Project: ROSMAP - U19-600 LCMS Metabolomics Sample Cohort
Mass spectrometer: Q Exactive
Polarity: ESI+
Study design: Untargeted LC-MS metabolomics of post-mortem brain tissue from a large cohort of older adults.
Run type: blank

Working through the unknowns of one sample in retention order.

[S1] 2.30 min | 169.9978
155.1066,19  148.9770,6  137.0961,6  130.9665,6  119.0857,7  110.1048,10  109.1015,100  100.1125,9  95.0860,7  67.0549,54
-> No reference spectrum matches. Formula: undetermined.

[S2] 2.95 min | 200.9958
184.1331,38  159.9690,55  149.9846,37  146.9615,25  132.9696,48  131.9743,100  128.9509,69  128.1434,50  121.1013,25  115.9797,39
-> Likely inorganic or metal-containing ion.

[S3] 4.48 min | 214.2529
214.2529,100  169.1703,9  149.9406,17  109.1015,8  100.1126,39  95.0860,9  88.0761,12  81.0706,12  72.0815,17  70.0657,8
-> C14H32N+; most likely C14H31N as [M+H]+. No structure assigned.

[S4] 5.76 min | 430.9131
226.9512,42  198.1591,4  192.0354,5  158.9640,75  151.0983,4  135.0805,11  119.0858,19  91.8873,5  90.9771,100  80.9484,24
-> Probably not a sample metabolite as such: salt cluster ion, C6H6O12Na7+.

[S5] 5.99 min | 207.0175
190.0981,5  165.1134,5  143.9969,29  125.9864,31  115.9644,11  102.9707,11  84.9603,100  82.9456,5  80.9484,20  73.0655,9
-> Likely inorganic or metal-containing ion.

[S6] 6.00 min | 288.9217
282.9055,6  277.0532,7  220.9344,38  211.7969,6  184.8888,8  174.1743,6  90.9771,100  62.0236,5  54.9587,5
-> Likely inorganic or metal-containing ion.

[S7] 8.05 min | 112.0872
112.0872,100 [precursor]  98.0077,17  96.0812,48  89.0024,33  88.0048,18  83.0610,19 [C4H7N2+]  71.0611,16 [C3H7N2+]  70.0658,52 [C4H8N+]  69.0454,29 [C3H5N2+]  68.0502,14 [C4H6N+]
-> C5H10N3+; most likely C5H9N3 as [M+H]+. No structure assigned. This scan alone may not settle the call.

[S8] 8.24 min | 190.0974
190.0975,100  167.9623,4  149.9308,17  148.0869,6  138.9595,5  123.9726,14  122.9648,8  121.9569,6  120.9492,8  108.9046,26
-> Likely inorganic or metal-containing ion.

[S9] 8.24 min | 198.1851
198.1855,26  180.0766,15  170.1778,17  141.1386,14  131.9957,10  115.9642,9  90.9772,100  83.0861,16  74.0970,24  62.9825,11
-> Best ion formula, uncertain: C12H24NO+. Much of the strong signal is not assigned to this ion.

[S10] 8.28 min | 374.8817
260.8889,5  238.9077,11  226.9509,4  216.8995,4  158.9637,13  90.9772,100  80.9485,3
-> Likely inorganic or metal-containing ion.
